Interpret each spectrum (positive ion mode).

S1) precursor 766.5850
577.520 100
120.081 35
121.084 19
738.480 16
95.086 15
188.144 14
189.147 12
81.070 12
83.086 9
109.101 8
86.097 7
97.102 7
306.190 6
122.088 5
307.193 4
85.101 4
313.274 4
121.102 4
By mass alone: 120.081 C8H10N+, 109.101 C8H13+, 97.102 C7H13+, 95.086 C7H11+, 86.097 C5H12N+, 83.086 C6H11+, 81.070 C6H9+. Observed at 450 s.

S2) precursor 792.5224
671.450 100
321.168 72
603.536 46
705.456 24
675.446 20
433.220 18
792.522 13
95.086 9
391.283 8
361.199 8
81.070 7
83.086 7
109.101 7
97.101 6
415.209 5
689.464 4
By mass alone: 109.101 C8H13+, 97.101 C7H13+, 95.086 C7H11+, 83.086 C6H11+, 81.070 C6H9+. Observed at 458 s.

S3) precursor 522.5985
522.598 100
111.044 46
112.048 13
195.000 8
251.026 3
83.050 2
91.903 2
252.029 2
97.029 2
By mass alone: 111.044 C6H7O2+, 83.050 C5H7O+. Observed at 457 s.

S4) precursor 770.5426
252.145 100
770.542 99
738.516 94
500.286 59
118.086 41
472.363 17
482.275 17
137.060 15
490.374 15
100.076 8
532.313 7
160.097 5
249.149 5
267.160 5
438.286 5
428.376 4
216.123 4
Precursor loses CH4O to 738.516. By mass alone: 160.097 C7H14NO3+, 118.086 C5H12NO2+, 100.076 C5H10NO+. Observed at 457 s.

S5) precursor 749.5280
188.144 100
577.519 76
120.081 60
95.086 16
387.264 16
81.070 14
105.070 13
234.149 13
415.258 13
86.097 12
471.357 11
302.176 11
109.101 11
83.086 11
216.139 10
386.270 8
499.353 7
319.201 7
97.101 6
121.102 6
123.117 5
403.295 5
By mass alone: 123.117 C9H15+, 121.102 C9H13+, 120.081 C8H10N+, 109.101 C8H13+, 105.070 C8H9+, 97.101 C7H13+, 95.086 C7H11+, 86.097 C5H12N+, 83.086 C6H11+, 81.070 C6H9+. Observed at 465 s.

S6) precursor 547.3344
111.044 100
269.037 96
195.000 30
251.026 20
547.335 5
By mass alone: 111.044 C6H7O2+. Tentative formulas, best first: C35H48O3P+ (score 0.83, explains 91%); C36H48ClO2+ (score 0.16, explains 91%). Top candidate: [M+H]+ of C35H47O3P. Observed at 453 s.

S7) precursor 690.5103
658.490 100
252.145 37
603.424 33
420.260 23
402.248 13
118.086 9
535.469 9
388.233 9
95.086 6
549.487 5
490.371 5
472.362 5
By mass alone: 118.086 C5H12NO2+, 95.086 C7H11+. Observed at 439 s.

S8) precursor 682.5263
682.526 100 C39H72NO8+ precursor
236.150 74 C10H22NO5+
418.281 32 C21H40NO7+
500.395 20 C28H54NO6+
400.270 15 C21H38NO6+
144.102 13 C7H14NO2+
482.384 11 C28H52NO5+
162.113 4 C7H16NO3+
Ion formula probably C39H72NO8+. Observed at 472 s.

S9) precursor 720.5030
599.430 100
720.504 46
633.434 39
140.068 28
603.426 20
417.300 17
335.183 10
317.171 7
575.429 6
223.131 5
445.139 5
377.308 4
Tentative formulas, best first: C39H71NNaO9+ (score 0.25, explains 92%). Observed at 454 s.

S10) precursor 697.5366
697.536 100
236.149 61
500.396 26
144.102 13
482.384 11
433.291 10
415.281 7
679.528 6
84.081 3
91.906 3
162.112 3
Tentative formulas, best first: C39H73N2O8+ (score 0.88, explains 77%). Top candidate: [M+H]+ of C39H72N2O8. Assuming C39H73N2O8+: assigned ions: 679.528 C39H71N2O7+, 500.396 C28H54NO6+, 482.384 C28H52NO5+, 433.291 C21H41N2O7+, 415.281 C21H39N2O6+, 236.149 C10H22NO5+, 162.112 C7H16NO3+, 144.102 C7H14NO2+, 84.081 C5H10N+. Observed at 438 s.

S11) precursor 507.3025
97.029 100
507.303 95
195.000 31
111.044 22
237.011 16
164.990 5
By mass alone: 111.044 C6H7O2+, 97.029 C5H5O2+. Observed at 450 s.

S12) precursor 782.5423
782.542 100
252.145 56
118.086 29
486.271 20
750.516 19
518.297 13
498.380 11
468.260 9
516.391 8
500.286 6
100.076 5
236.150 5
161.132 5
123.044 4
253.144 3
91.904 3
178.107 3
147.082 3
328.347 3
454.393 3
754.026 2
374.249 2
Precursor loses CH4O to 750.516. By mass alone: 123.044 C7H7O2+, 118.086 C5H12NO2+, 100.076 C5H10NO+. Observed at 445 s.

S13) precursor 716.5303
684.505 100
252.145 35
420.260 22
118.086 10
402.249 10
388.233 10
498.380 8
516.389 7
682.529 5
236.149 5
Precursor loses CH4O to 684.505. Tentative formulas, best first: C39H74NO10+ (score 0.75, explains 96%). Assuming C39H74NO10+: fragments: 684.505 C38H70NO9+, 516.389 C28H54NO7+, 498.380 C28H52NO6+, 420.260 C20H38NO8+, 402.249 C20H36NO7+, 388.233 C19H34NO7+, 252.145 C10H22NO6+, 236.149 C10H22NO5+, 118.086 C5H12NO2+. Observed at 450 s.

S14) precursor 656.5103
656.511 100 C37H70NO8+ precursor
236.150 66 C10H22NO5+
418.281 33 C21H40NO7+
400.270 15 C21H38NO6+
474.379 14 C26H52NO6+
144.102 11 C7H14NO2+
456.368 10 C26H50NO5+
162.112 3 C7H16NO3+
Likely formula C37H69NO8 ([M+H]+, ion C37H70NO8+). Observed at 460 s.

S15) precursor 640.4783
640.478 100 C36H66NO8+ precursor
236.150 57 C10H22NO5+
402.249 35 C20H36NO7+
474.379 17 C26H52NO6+
404.301 13 C21H42NO6+
384.239 13 C20H34NO6+
144.102 12 C7H14NO2+
456.368 10 C26H50NO5+
162.112 2 C7H16NO3+
Ion formula probably C36H66NO8+. Observed at 437 s.

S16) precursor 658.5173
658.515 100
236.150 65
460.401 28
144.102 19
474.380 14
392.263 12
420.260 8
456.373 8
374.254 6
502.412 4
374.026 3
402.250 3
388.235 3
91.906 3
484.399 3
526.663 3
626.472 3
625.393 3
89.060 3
By mass alone: 144.102 C7H14NO2+. Tentative formulas, best first: C37H73NO6P+ (score 0.65, explains 60%). Observed at 443 s.

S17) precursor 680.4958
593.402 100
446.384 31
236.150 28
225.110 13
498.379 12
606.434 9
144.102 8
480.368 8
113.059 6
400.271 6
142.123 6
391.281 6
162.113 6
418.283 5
By mass alone: 162.113 C7H16NO3+, 144.102 C7H14NO2+. Observed at 438 s.

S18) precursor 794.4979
120.081 100 C8H10N+
188.144 60 C13H18N+
749.485 37
319.202 30
403.296 18 C27H40NaO+
776.603 17
236.150 14 C10H22NO5+
86.097 12 C5H12N+
387.265 11 C26H36NaO+
415.260 10 C27H36NaO2+
256.227 10 C15H30NO2+
302.176 8 C18H24NO3+
602.417 8 C37H57NNaO4+
234.149 8 C14H20NO2+
347.196 7
198.974 6
605.542 6
499.356 6
234.113 5 C13H16NO3+
386.268 5
216.139 5 C14H18NO+
105.070 5 C8H9+
Ion formula probably C48H69NNaO7+. This ion alone may not settle the call. Observed at 468 s.

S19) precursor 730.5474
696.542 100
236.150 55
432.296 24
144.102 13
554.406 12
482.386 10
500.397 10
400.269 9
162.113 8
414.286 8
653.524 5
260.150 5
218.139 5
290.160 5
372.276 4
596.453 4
Tentative formulas, best first: C40H76NO10+ (score 0.83, explains 92%). Assuming C40H76NO10+: main product ions: 596.453 C34H62NO7+, 554.406 C31H56NO7+, 500.397 C28H54NO6+, 482.386 C28H52NO5+, 432.296 C22H42NO7+, 414.286 C22H40NO6+, 400.269 C21H38NO6+, 372.276 C20H38NO5+, 290.160 C13H24NO6+, 260.150 C12H22NO5+, 236.150 C10H22NO5+, 218.139 C10H20NO4+, 162.113 C7H16NO3+, 144.102 C7H14NO2+. Observed at 443 s.

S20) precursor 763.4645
120.081 100 C8H10N+
174.128 36 C12H16N+
188.144 28 C13H18N+
319.202 24 C18H27N2O3+
735.470 24 C42H63N4O7+ (loss of CO)
389.280 16 C23H37N2O3+
373.249 10 C22H33N2O3+
401.244 10 C23H33N2O4+
288.160 8 C17H22NO3+
485.338 7 C29H45N2O4+
105.070 7 C8H9+
242.212 7 C14H28NO2+
86.097 6 C5H12N+
234.149 5 C14H20NO2+
457.343 5 C28H45N2O3+
347.197 5 C19H27N2O4+
234.113 5 C13H16NO3+
588.403 5 C33H54N3O6+
386.270 4 C24H36NO3+
Likely formula C43H62N4O8 ([M+H]+, ion C43H63N4O8+). Likely class: Peptidomimetics. Observed at 443 s.

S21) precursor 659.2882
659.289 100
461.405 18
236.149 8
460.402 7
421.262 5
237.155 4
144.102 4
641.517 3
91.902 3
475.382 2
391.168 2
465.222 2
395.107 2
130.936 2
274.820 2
Ion formula probably C33H50NaO8P2+. This ion alone may not settle the call. Observed at 440 s.

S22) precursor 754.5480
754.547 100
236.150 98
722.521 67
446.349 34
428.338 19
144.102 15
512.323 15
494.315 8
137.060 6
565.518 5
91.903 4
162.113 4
Precursor loses CH4O to 722.521. By mass alone: 144.102 C7H14NO2+. Observed at 467 s.

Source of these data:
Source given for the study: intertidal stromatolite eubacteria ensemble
Mass spectrometer: Q Exactive
Preparation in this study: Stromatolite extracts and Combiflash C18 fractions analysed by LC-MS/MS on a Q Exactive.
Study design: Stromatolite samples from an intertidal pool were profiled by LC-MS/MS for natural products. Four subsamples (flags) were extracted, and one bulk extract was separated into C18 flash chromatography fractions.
Sample metadata: setting: intertidal pool
Project: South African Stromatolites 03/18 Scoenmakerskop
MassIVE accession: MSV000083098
